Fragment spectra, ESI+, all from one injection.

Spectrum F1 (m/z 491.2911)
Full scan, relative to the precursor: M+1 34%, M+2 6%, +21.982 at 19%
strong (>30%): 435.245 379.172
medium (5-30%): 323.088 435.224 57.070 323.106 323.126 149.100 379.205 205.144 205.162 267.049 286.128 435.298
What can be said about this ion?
Composition C28H44O5P+; not identified further. This scan alone may not settle the call. RT 20 s.

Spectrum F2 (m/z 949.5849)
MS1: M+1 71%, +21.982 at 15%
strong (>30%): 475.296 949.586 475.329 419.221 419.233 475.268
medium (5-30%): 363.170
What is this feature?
Ion formula probably C56H87O8P2+. Another ion of the same compound would help confirm this. (p = 0.73). RT 24 s.

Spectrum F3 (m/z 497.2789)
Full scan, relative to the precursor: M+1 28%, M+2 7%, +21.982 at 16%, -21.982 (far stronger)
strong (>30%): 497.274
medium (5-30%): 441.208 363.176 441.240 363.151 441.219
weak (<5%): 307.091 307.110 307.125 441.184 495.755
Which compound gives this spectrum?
Composition C28H43NaO4P+; not identified further. Another ion of the same compound would help confirm this. RT 24 s.

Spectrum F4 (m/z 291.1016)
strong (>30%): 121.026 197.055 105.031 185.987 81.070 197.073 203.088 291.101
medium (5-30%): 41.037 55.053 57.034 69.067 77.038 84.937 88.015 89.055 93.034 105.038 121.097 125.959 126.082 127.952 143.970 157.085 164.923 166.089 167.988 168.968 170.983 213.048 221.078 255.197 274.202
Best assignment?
By mass alone: 81.070 C6H9+, 57.034 C3H5O+, 55.053 C4H7+, 41.037 C3H5+. RT 9 s.

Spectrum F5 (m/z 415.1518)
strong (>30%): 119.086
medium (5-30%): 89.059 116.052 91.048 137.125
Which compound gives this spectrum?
By mass alone: 119.086 C9H11+, 89.059 C4H9O2+. Candidate ion formulas, none certain: C18H27N2O7S+ (score 0.13, explains 77%). The spectrum may be mixed. RT 24 s.

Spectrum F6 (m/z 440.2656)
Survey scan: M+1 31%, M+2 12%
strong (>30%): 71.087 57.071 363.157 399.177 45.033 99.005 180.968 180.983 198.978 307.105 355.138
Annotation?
Ion formula probably C20H42NO7S+. RT 23 s.

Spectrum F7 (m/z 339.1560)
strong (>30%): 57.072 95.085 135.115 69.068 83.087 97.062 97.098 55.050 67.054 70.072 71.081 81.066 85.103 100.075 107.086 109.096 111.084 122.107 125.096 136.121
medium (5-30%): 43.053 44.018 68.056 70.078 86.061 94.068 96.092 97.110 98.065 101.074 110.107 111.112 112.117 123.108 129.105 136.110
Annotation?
Ion formula probably C16H23N2O6+. The call may need more than this one scan. Much of the strong signal is not assigned to this ion. RT 23 s.

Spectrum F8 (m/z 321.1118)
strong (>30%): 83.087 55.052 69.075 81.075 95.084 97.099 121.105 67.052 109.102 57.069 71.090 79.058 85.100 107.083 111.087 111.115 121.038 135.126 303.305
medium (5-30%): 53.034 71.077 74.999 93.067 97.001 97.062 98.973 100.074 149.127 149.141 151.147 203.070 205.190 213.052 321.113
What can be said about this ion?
By mass alone: 149.127 C6H17N2O2+, 109.102 C8H13+, 85.100 C6H13+, 57.069 C4H9+. RT 11 s.

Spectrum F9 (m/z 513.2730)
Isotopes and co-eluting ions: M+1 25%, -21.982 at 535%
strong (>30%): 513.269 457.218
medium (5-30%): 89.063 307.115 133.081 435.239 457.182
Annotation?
Composition C28H43NaO5P+; not identified further. Another ion of the same compound would help confirm this. RT 20 s.

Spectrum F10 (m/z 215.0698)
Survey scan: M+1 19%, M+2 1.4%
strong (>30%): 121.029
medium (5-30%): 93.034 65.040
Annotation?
Ion formula probably C13H11O3+. The call may need more than this one scan. (p = 0.71). RT 15 s.
Ranked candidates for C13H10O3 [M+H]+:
- phenyl (E)-3-(furan-2-yl)prop-2-enoate, O=C(C=Cc1ccco1)Oc1ccccc1 (28%)
- Phenyl salicylate, O=C(Oc1ccccc1)c1ccccc1O (8%)
- something else (64%)
Peak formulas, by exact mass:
- 93.034 C6H5O+
- 121.029 C7H5O2+ (loss of C6H6O)

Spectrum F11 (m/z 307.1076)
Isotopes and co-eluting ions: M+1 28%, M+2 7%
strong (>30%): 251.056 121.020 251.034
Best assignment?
Composition C16H20O4P+; not identified further. May be an in-source fragment. Much of the strong signal is not assigned to this ion. RT 24 s.

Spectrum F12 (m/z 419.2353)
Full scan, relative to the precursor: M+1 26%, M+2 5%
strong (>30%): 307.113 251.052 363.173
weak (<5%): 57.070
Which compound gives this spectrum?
Composition C24H36O4P+; not identified further. May be an in-source fragment. Much of the strong signal is not assigned to this ion. RT 24 s.

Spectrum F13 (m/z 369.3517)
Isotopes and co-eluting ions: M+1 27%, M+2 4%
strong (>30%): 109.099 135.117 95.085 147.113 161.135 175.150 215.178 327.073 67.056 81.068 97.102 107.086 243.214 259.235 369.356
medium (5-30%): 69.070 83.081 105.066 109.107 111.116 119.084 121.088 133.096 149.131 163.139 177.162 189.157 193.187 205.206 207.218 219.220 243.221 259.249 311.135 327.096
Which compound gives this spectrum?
Ion formula probably C27H45+. May be an in-source fragment. Much of the strong signal is not assigned to this ion. RT 24 s.

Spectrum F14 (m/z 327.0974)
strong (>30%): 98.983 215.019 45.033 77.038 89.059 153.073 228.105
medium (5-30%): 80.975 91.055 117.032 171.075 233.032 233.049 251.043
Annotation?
By mass alone: 91.055 C7H7+, 89.059 C4H9O2+, 45.033 C2H5O+. RT 24 s.

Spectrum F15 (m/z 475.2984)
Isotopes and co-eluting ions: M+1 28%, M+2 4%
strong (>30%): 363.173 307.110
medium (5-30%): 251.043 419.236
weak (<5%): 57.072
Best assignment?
[M+H]+ of C28H43O4P; best candidate, uncertain: bis(2,4-ditert-butylphenyl) hydrogen phosphate, CC(C)(C)c1ccc(OP(=O)(O)Oc2ccc(C(C)(C)C)cc2C(C)(C)C)c(C(C)(C)C)c1. Class: Organic phosphoric acids and derivatives. (p = 0.59). RT 24 s.
Ranked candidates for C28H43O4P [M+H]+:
- bis(2,4-ditert-butylphenyl) hydrogen phosphate, CC(C)(C)c1ccc(OP(=O)(O)Oc2ccc(C(C)(C)C)cc2C(C)(C)C)c(C(C)(C)C)c1 (59%)
- something else (41%)
Peak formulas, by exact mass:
- 307.110 C16H20O4P+
- 363.173 C20H28O4P+
- 419.236 C24H36O4P+ (loss of C4H8)

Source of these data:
Source: Homo sapiens
Acquired on: ABI Sciex 6600 TripleTOF
Genotype: wild type
Strain: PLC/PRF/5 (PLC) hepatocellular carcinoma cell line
Material: Cultured cells
Sample: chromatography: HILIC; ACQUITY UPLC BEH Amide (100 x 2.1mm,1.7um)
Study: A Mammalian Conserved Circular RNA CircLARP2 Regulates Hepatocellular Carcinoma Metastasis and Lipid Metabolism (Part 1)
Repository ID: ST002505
